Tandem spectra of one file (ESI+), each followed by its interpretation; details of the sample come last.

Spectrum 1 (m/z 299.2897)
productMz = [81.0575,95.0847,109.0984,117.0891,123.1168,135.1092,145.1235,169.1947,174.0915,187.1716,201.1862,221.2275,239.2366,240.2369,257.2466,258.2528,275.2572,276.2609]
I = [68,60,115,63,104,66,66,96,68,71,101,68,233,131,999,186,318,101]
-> Best ion formula, uncertain: C19H39O2+. Observed at 1.1 min.
Structure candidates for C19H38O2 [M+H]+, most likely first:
- Isopropyl palmitate, CCCCCCCCCCCCCCCC(=O)OC(C)C (19%)
- Methyl stearate, CCCCCCCCCCCCCCCCCC(=O)OC (4%)
- not listed (77%)
Peak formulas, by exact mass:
- 257.2466 C16H33O2+ (loss of C3H6)
- 239.2366 C16H31O+ (loss of C3H8O)
- 221.2275 C16H29+ (loss of C3H10O2)
- 201.1862 C12H25O2+ (loss of C7H14)
- 169.1947 C12H25+
- 123.1168 C9H15+
- 117.0891 C6H13O2+
- 95.0847 C7H11+

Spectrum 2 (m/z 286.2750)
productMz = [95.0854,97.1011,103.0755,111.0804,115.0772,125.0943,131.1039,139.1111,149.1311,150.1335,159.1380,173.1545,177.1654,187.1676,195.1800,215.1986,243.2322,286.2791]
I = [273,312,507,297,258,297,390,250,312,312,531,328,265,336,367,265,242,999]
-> Best ion formula, uncertain: C17H36NO2+. Observed at 1.4 min.
Peak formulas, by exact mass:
- 243.2322 C15H31O2+ (loss of C2H5N)
- 215.1986 C13H27O2+ (loss of C4H9N)
- 187.1676 C11H23O2+ (loss of C6H13N)
- 159.1380 C9H19O2+
- 149.1311 C11H17+
- 139.1111 C9H15O+
- 125.0943 C8H13O+
- 111.0804 C7H11O+
- 103.0755 C5H11O2+
- 97.1011 C7H13+
- 95.0854 C7H11+

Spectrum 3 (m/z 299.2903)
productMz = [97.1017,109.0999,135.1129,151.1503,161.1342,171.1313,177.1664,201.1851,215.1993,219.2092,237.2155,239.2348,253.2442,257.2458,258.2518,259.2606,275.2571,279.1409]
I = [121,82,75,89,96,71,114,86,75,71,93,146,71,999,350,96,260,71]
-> Best ion formula, uncertain: C19H39O2+. Observed at 1.7 min.
Structure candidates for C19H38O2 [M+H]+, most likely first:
- Isopropyl palmitate, CCCCCCCCCCCCCCCC(=O)OC(C)C (18%)
- Methyl stearate, CCCCCCCCCCCCCCCCCC(=O)OC (4%)
- not listed (78%)
Peak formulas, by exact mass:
- 259.2606 C16H35O2+ (loss of C3H4)
- 257.2458 C16H33O2+ (loss of C3H6)
- 239.2348 C16H31O+ (loss of C3H8O)
- 219.2092 C16H27+ (loss of C3H12O2)
- 215.1993 C13H27O2+ (loss of C6H12)
- 201.1851 C12H25O2+ (loss of C7H14)
- 109.0999 C8H13+
- 97.1017 C7H13+

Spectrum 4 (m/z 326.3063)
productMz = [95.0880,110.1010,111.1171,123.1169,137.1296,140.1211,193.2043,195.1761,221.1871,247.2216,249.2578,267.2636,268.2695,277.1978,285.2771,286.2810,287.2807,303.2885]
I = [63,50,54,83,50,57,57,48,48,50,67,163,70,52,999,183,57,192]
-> Best ion formula, uncertain: C20H40NO2+. Observed at 2.2 min.
Peak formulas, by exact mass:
- 285.2771 C18H37O2+ (loss of C2H3N)
- 267.2636 C18H35O+ (loss of C2H5NO)
- 249.2578 C18H33+ (loss of C2H7NO2)
- 123.1169 C9H15+
- 111.1171 C8H15+

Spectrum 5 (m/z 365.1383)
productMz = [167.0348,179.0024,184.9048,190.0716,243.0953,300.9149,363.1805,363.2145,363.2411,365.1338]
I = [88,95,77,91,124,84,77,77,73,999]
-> Best ion formula, uncertain: C20H22NaO5+. Another ion of the same compound would help confirm this. Observed at 5.8 min.

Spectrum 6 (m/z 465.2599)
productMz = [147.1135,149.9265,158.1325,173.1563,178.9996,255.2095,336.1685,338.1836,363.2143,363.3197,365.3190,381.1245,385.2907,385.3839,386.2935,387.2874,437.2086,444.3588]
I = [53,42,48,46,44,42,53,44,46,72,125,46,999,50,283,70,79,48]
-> Best ion formula, uncertain: C20H43NaO8P+. Observed at 6.4 min.
Structure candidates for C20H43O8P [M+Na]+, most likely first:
- CCCCCCCCCCCCOCCOCCOCCOCCOP(=O)(O)O (44%)
- not listed (56%)
Peak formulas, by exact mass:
- 385.2907 C20H42NaO5+ (loss of HPO3)

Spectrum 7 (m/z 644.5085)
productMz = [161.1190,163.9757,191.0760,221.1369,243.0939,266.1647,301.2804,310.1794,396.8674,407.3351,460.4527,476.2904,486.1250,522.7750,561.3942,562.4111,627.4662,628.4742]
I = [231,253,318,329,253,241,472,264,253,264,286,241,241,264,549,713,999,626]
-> Best ion formula, uncertain: C34H71NNaO8+. Another ion of the same compound would help confirm this. Observed at 6.6 min.

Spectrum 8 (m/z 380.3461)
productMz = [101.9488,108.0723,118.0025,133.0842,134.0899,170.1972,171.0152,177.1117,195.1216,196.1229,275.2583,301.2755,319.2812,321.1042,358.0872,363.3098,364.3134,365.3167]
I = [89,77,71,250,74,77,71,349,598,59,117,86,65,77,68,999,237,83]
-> Best ion formula, uncertain: C22H47NNaO2+. Another ion of the same compound would help confirm this. Observed at 6.6 min.

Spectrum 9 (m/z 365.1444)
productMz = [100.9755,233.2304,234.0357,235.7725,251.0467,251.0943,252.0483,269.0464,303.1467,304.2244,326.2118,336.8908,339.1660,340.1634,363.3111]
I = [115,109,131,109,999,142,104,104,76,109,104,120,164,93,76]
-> Best ion formula, uncertain: C19H22N2NaO4+. Another ion of the same compound would help confirm this. Observed at 7.0 min.
Peak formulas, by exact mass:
- 303.1467 C18H20N2NaO+ (loss of CH2O3)

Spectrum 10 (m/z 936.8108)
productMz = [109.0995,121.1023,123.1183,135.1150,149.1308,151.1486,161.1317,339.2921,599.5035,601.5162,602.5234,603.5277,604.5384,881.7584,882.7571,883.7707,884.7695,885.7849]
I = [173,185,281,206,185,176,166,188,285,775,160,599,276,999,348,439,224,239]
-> Best ion formula, uncertain: C60H106NO6+. Likely class: Glycerolipids. Observed at 7.5 min.
Peak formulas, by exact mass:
- 884.7695 C56H102NO6+ (loss of C4H4)
- 883.7707 C57H103O6+ (loss of C3H3N)
- 881.7584 C57H101O6+ (loss of C3H5N)
- 604.5384 C42H70NO+
- 603.5277 C39H71O4+
- 602.5234 C42H68NO+
- 601.5162 C39H69O4+
- 599.5035 C39H67O4+
- 161.1317 C12H17+
- 151.1486 C11H19+
- 149.1308 C11H17+
- 135.1150 C10H15+
- 121.1023 C9H13+
- 109.0995 C8H13+

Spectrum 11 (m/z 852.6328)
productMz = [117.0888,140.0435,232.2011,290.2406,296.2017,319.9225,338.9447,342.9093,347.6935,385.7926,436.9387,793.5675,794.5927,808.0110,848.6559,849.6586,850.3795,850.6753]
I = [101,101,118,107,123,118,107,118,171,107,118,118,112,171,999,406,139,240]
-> Best ion formula, uncertain: C50H87NNaO8+. Another ion of the same compound would help confirm this. Observed at 7.6 min.

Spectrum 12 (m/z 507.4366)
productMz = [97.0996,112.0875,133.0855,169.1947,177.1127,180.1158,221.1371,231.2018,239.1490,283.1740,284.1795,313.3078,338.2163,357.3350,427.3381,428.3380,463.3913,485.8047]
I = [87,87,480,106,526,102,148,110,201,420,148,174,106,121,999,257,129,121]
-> Best ion formula, uncertain: C27H59N2O6+. Another ion of the same compound would help confirm this. Observed at 8.0 min.

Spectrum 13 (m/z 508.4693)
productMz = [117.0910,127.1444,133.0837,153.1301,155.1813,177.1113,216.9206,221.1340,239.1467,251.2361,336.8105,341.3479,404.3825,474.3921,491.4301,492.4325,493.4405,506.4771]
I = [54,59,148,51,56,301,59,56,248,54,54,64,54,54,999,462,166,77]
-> Best ion formula, uncertain: C32H62NO3+. A better scan would help confirm this. Observed at 8.6 min.

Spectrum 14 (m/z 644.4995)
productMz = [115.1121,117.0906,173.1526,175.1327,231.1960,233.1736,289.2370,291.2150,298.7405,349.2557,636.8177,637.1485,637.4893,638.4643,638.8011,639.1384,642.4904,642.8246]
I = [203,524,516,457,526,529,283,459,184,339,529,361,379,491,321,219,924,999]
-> Best ion formula, uncertain: C32H70NO11+. Observed at 9.3 min.

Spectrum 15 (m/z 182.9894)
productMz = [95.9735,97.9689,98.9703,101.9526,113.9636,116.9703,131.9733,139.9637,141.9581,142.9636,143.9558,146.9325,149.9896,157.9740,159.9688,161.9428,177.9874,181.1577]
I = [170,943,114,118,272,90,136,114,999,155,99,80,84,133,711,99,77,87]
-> Reads as inorganic or metal-containing ion. Observed at 10.0 min.

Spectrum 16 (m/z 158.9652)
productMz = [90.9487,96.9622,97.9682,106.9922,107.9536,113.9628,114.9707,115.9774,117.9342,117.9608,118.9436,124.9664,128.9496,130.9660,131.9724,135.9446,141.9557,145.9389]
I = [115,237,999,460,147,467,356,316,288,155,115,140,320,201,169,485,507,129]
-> Reads as inorganic or metal-containing ion. Observed at 10.0 min.

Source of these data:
Organism: Homo sapiens
Instrument: maXis
Run details: material: skin swab
Title: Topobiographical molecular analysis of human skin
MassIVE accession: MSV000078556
